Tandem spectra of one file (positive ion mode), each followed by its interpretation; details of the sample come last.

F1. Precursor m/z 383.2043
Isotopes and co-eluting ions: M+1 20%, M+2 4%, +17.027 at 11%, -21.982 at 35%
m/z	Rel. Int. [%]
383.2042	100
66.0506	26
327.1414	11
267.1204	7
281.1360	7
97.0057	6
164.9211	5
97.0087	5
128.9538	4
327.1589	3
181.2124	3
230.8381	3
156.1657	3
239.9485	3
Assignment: Ion formula C18H32NaO7+; adduct and structure open. RT = 383 s Collision energy 27.5.

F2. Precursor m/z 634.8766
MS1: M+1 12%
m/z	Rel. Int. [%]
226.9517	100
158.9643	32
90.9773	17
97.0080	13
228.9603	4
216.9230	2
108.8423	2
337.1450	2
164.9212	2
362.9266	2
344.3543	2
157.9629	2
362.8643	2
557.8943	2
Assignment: Reads as inorganic or metal-containing ion. RT = 383 s Collision energy 27.5.

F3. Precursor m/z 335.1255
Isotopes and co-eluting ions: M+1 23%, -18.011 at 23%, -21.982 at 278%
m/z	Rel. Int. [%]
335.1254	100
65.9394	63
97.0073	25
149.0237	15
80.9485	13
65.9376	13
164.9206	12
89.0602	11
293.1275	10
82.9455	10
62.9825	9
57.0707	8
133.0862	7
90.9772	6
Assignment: Ion formula C19H20NaO4+; adduct and structure open. This ion alone may not settle the call. Some main peaks are unassigned, so the spectrum may be mixed. RT = 382 s Collision energy 27.5.

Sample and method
Organism: Homo sapiens
Mass spectrometer: Thermo Q Exactive Orbitrap
Study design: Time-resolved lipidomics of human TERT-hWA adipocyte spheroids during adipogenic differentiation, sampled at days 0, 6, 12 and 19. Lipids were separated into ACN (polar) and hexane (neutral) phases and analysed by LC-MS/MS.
Treatment: adipogenic differentiation cocktail
Method: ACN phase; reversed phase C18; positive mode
Strain: TERT-hWA
Material: Adipocyte spheroids
Time: day 0
Extract: ACN phase
Dataset: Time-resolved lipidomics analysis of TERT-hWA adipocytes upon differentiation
